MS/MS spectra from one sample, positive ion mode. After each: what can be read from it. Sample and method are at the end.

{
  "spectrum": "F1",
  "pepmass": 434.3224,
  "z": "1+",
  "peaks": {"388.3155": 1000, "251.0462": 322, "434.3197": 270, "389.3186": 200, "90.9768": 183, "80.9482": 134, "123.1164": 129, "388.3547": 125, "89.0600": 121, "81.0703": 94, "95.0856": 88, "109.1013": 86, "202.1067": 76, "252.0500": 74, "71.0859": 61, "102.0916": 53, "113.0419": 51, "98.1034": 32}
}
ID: By mass alone: 109.1013 C8H13+, 102.0916 C5H12NO+, 95.0856 C7H11+, 89.0600 C4H9O2+, 81.0703 C6H9+, 71.0859 C5H11+. No confident formula. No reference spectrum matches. Observed at 6.0 min.

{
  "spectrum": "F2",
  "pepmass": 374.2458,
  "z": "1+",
  "peaks": {"177.1269": [1000, "C12H17O+ (loss of C14H15N)"], "198.1272": [482, "C14H16N+ (loss of C12H16O)"], "84.0811": [172, "C5H10N+"], "91.0539": [97, "C7H7+"], "178.1302": 97, "199.1307": 60, "90.9768": 35, "181.1006": 32}
}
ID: Best ion formula, uncertain: C26H32NO+. Observed at 6.0 min.

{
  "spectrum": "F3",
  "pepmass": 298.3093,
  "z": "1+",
  "peaks": {"298.3093": [1000, "C19H40NO+ precursor"], "133.0643": 57, "95.0857": [47, "C7H11+"], "109.1011": [39, "C8H13+ (loss of C11H27NO)"], "80.9481": 37, "81.0703": [36, "C6H9+"], "57.0705": [34, "C4H9+"], "97.1013": [29, "C7H13+"], "83.0859": [26, "C6H11+"], "121.1011": 23, "71.0860": [22, "C5H11+"], "123.1168": 21, "82.9453": 21, "69.0703": [21, "C5H9+"], "256.2617": 20, "283.0290": 20, "135.1163": [20, "C10H15+ (loss of C9H25NO)"], "85.1014": [18, "C6H13+"]}
}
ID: Best ion formula, uncertain: C19H40NO+. Observed at 6.0 min.

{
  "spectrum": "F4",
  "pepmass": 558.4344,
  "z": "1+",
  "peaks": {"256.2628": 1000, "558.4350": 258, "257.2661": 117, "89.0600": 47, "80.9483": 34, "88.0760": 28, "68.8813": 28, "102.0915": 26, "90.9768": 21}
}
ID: Candidate ion formulas, none certain: C31H60NO7+, score 0.93. If right, neutral C31H59NO7, [M+H]+. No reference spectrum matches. Observed at 6.0 min.

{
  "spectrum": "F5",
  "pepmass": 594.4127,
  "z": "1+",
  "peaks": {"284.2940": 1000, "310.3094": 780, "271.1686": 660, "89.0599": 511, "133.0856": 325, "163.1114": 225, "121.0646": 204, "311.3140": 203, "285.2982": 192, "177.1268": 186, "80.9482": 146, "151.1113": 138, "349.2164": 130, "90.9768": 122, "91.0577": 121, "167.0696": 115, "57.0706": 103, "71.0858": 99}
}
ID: By mass alone: 163.1114 C11H15O+, 151.1113 C10H15O+, 133.0856 C6H13O3+, 121.0646 C8H9O+, 89.0599 C4H9O2+, 71.0858 C5H11+. No confident formula. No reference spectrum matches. Observed at 6.0 min.

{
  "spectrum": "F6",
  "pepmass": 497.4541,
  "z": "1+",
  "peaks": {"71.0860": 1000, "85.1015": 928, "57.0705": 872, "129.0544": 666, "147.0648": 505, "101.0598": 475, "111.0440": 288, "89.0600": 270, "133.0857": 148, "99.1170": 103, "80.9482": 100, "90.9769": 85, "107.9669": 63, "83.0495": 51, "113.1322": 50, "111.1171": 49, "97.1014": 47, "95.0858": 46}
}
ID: By mass alone: 133.0857 C6H13O3+, 129.0544 C6H9O3+, 111.0440 C6H7O2+, 101.0598 C5H9O2+, 99.1170 C7H15+, 89.0600 C4H9O2+, 85.1015 C6H13+, 83.0495 C5H7O+, 71.0860 C5H11+. No confident formula. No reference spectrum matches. Observed at 6.0 min.

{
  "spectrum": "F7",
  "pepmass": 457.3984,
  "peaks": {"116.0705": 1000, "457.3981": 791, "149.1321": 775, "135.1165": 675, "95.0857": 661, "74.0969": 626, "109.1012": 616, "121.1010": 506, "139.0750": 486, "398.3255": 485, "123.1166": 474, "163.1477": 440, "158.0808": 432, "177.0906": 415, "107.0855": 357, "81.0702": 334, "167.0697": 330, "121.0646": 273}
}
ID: Neutral losses: C3H9N to 398.3255. Candidate ion formulas, none certain: C26H53N2O4+, score 0.69. If right, neutral C26H52N2O4, [M+H]+. Assuming C26H53N2O4+: fragments: 398.3255 C23H44NO4+, 177.0906 C11H13O2+, 167.0697 C9H11O3+, 163.1477 C12H19+, 158.0808 C7H12NO3+, 149.1321 C11H17+, 139.0750 C8H11O2+, 135.1165 C10H15+, 121.0646 C8H9O+, 116.0705 C5H10NO2+, 109.1012 C8H13+, 107.0855 C8H11+, 95.0857 C7H11+, 81.0702 C6H9+, 74.0969 C4H12N+. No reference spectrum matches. Observed at 6.0 min.

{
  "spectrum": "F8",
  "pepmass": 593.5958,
  "peaks": {"284.2939": [1000, "C18H38NO+"], "89.0599": 827, "310.3095": [782, "C20H40NO+"], "133.0856": 396, "80.9482": 297, "271.1684": 290, "90.9768": 229, "68.9638": 221, "87.0442": [141, "C4H7O2+"], "82.9451": 134, "163.1114": [125, "C11H15O+"], "107.9667": 125, "285.2974": 120, "311.3126": 112, "121.0647": [106, "C8H9O+"], "71.0860": [105, "C5H11+"], "85.1013": [104, "C6H13+"], "123.1167": 93}
}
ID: C38H77N2O2+; most likely C38H76N2O2 as [M+H]+. No structure assigned. Observed at 6.1 min.
Candidates for C38H76N2O2 [M+H]+, with the chance of each: 41% N-[1-(octadecanoylamino)ethyl]octadecanamide, CCCCCCCCCCCCCCCCCC(=O)NC(C)NC(=O)CCCCCCCCCCCCCCCCC; 9% CCCCCCCCCCCCCCCCCC(=O)NCCNC(=O)CCCCCCCCCCCCCCCCC; 50% not listed

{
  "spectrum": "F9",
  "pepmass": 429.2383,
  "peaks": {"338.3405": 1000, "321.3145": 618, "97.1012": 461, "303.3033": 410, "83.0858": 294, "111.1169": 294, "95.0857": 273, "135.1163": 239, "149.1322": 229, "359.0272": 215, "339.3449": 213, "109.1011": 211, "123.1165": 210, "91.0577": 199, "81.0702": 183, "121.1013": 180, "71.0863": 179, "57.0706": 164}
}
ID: By mass alone: 149.1322 C11H17+, 135.1163 C10H15+, 111.1169 C8H15+, 109.1011 C8H13+, 97.1012 C7H13+, 95.0857 C7H11+, 83.0858 C6H11+, 81.0702 C6H9+. No confident formula. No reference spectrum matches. Observed at 6.1 min.

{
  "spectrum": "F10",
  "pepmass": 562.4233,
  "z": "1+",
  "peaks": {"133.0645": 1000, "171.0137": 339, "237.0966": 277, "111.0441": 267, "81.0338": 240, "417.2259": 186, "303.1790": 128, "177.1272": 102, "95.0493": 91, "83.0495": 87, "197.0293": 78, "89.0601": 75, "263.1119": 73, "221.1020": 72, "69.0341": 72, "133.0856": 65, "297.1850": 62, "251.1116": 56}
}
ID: By mass alone: 133.0856 C6H13O3+, 111.0441 C6H7O2+, 95.0493 C6H7O+, 89.0601 C4H9O2+, 83.0495 C5H7O+, 81.0338 C5H5O+, 69.0341 C4H5O+. No confident formula. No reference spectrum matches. Observed at 6.1 min.

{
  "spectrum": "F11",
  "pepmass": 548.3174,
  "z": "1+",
  "peaks": {"88.0218": [1000, "C3H6NS+"], "328.1355": [336, "C19H22NO2S+"], "72.0449": [306, "C3H6NO+"], "384.1979": [230, "C23H30NO2S+ (loss of C11H16O)"], "316.1358": [179, "C18H22NO2S+"], "436.1929": [169, "C26H30NO3S+ (loss of C8H16)"], "177.1269": [168, "C12H17O+"], "329.1385": 52, "385.2019": 46, "196.0788": [43, "C10H14NOS+"], "89.0599": 39, "437.1958": 38, "208.0785": 36, "317.1380": 30, "68.8793": 30, "121.0646": 30, "192.1006": 24, "133.0858": 24}
}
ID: Best ion formula, uncertain: C34H46NO3S+. Observed at 6.1 min.

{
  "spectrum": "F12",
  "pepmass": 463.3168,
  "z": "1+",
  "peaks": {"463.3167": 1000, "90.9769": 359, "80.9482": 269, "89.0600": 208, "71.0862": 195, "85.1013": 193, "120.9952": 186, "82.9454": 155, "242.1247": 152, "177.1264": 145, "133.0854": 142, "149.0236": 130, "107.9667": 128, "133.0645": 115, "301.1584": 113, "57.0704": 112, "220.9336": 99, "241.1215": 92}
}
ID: By mass alone: 89.0600 C4H9O2+, 85.1013 C6H13+, 57.0704 C4H9+. No confident formula. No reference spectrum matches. Observed at 6.1 min.

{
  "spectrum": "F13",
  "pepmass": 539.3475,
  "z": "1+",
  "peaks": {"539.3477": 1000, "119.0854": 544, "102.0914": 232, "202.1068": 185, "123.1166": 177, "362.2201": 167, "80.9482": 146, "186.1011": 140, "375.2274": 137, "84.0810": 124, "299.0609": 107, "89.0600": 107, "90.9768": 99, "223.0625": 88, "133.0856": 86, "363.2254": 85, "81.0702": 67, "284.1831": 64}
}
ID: By mass alone: 133.0856 C6H13O3+, 119.0854 C9H11+, 102.0914 C5H12NO+, 89.0600 C4H9O2+, 84.0810 C5H10N+, 81.0702 C6H9+. No confident formula. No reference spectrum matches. Observed at 6.1 min.

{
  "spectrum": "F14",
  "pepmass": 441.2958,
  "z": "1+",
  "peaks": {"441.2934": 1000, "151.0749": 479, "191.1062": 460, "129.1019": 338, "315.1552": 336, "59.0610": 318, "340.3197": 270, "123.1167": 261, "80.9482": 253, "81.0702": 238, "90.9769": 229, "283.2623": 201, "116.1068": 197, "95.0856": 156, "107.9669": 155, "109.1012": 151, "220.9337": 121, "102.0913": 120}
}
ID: By mass alone: 129.1019 C6H13N2O+, 116.1068 C6H14NO+, 109.1012 C8H13+, 102.0913 C5H12NO+, 95.0856 C7H11+, 81.0702 C6H9+. Candidate ion formulas, none certain: C24H37N6O2+, score 0.14. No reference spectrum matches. Observed at 6.1 min.

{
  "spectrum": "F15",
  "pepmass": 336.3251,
  "peaks": {"90.9769": 1000, "95.0857": [788, "C7H11+"], "109.1012": [584, "C8H13+"], "81.0703": [556, "C6H9+"], "83.0859": [501, "C6H11+"], "97.1014": [483, "C7H13+"], "123.1167": 407, "69.0704": [356, "C5H9+"], "319.2986": [281, "C22H39O+ (loss of NH3)"], "149.0235": 277, "121.1011": 271, "71.0861": [256, "C5H11+"], "80.9483": 255, "57.0705": [247, "C4H9+"], "135.1165": [246, "C10H15+"], "111.1168": [240, "C8H15+"], "336.3252": [235, "C22H42NO+ precursor"], "149.1321": [193, "C11H17+ (loss of C11H25NO)"]}
}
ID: Best ion formula, uncertain: C22H42NO+. Observed at 6.1 min.

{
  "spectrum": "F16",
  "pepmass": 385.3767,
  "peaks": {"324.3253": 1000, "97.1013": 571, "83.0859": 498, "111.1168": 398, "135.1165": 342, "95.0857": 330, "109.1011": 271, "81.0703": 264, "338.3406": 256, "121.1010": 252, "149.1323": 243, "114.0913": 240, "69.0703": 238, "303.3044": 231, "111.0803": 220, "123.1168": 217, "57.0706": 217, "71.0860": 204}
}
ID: By mass alone: 149.1323 C11H17+, 135.1165 C10H15+, 114.0913 C6H12NO+, 111.1168 C8H15+, 111.0803 C7H11O+, 109.1011 C8H13+, 97.1013 C7H13+, 95.0857 C7H11+, 83.0859 C6H11+, 81.0703 C6H9+, 71.0860 C5H11+, 69.0703 C5H9+. Candidate ion formulas, none certain: C23H49N2O2+, score 0.28. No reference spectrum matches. Observed at 6.1 min.

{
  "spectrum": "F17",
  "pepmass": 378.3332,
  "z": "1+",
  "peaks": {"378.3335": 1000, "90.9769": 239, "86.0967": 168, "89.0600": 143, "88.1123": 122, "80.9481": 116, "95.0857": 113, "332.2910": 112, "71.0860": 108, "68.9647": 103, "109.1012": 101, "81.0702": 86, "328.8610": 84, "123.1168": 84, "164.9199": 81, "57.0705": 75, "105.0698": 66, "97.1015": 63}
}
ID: By mass alone: 109.1012 C8H13+, 105.0698 C8H9+, 97.1015 C7H13+, 95.0857 C7H11+, 89.0600 C4H9O2+, 88.1123 C5H14N+, 86.0967 C5H12N+, 81.0702 C6H9+, 71.0860 C5H11+. No confident formula. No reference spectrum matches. Observed at 6.2 min.

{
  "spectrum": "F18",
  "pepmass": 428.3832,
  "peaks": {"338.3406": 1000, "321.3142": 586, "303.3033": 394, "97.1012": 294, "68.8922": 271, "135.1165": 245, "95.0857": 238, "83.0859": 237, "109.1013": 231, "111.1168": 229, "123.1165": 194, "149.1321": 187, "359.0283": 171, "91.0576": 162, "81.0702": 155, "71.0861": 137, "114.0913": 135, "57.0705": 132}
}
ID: By mass alone: 149.1321 C11H17+, 135.1165 C10H15+, 114.0913 C6H12NO+, 111.1168 C8H15+, 109.1013 C8H13+, 97.1012 C7H13+, 95.0857 C7H11+, 83.0859 C6H11+, 81.0702 C6H9+. No confident formula. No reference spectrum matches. Observed at 6.2 min.

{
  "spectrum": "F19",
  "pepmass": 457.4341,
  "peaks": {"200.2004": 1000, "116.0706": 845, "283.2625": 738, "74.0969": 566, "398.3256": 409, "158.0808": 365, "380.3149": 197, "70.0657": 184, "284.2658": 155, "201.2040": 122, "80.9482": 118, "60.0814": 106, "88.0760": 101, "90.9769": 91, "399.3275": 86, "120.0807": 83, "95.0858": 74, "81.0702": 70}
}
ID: By mass alone: 158.0808 C7H12NO3+, 120.0807 C8H10N+, 116.0706 C5H10NO2+, 95.0858 C7H11+, 88.0760 C4H10NO+, 81.0702 C6H9+, 74.0969 C4H12N+, 70.0657 C4H8N+. Candidate ion formulas, none certain: C27H57N2O3+, score 0.44. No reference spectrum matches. Observed at 6.2 min.

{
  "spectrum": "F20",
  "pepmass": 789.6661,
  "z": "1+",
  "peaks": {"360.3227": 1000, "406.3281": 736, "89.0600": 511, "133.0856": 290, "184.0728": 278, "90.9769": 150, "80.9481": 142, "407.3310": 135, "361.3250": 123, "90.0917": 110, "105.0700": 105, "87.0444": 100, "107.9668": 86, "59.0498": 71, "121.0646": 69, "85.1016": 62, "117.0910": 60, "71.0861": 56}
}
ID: By mass alone: 133.0856 C6H13O3+, 121.0646 C8H9O+, 117.0910 C6H13O2+, 105.0700 C8H9+, 90.0917 C4H12NO+, 89.0600 C4H9O2+, 87.0444 C4H7O2+, 85.1016 C6H13+, 71.0861 C5H11+. No confident formula. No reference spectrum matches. Observed at 6.2 min.

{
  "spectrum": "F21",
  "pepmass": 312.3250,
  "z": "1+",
  "peaks": {"312.3250": [1000, "C20H42NO+ precursor"], "256.2627": [191, "C16H34NO+ (loss of C4H8)"], "257.2660": 30, "72.0449": [17, "C3H6NO+"], "68.9464": 12, "57.0705": [9, "C4H9+"], "88.0758": [9, "C4H10NO+"], "102.0914": 6, "83.0859": 6, "74.0970": 5}
}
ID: Tentatively N-ethyloctadecanamide, CCCCCCCCCCCCCCCCCC(=O)NCC or a related isomer (C20H41NO, [M+H]+). Observed at 6.2 min.

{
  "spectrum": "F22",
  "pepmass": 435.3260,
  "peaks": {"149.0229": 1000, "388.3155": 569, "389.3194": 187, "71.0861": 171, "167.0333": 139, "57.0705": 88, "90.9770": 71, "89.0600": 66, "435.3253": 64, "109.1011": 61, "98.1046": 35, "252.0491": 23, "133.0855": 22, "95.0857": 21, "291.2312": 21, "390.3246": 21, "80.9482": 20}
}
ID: By mass alone: 109.1011 C8H13+, 89.0600 C4H9O2+, 71.0861 C5H11+. No confident formula. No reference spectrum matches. Observed at 6.2 min.

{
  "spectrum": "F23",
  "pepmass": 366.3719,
  "peaks": {"97.1013": [1000, "C7H13+"], "83.0859": [946, "C6H11+"], "95.0857": [827, "C7H11+"], "109.1011": [680, "C8H13+"], "81.0702": [665, "C6H9+"], "135.1165": [658, "C10H15+"], "69.0704": [629, "C5H9+"], "121.1010": 554, "111.1168": [545, "C8H15+"], "71.0860": [505, "C5H11+"], "197.0592": 483, "57.0705": [430, "C4H9+"], "149.1321": [412, "C11H17+"], "123.1167": 412, "85.1015": [356, "C6H13+"], "114.0913": [255, "C6H12NO+"], "107.0855": [251, "C8H11+"], "163.1477": [241, "C12H19+"]}
}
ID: C24H48NO+; most likely C24H47NO as [M+H]+. No structure assigned. Observed at 6.2 min.

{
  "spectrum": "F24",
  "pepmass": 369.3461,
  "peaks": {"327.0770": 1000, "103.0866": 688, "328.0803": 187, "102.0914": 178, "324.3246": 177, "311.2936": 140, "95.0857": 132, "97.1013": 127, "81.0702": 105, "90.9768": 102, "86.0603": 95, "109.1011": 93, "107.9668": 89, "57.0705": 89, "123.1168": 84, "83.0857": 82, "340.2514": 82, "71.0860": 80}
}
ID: Best ion formula, uncertain: C22H45N2O2+. The call may need more than this one scan. Observed at 6.2 min.

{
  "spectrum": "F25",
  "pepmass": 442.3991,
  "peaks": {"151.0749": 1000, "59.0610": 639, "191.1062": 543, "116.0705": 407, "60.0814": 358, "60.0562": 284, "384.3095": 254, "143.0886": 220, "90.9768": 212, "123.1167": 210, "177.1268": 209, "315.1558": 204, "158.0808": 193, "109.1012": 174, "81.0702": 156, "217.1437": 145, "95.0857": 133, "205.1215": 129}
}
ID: By mass alone: 158.0808 C7H12NO3+, 116.0705 C5H10NO2+, 109.1012 C8H13+, 95.0857 C7H11+, 81.0702 C6H9+. No confident formula. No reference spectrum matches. Observed at 6.2 min.

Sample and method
Instrument: Q Exactive Plus
Run type: pooled QC
Data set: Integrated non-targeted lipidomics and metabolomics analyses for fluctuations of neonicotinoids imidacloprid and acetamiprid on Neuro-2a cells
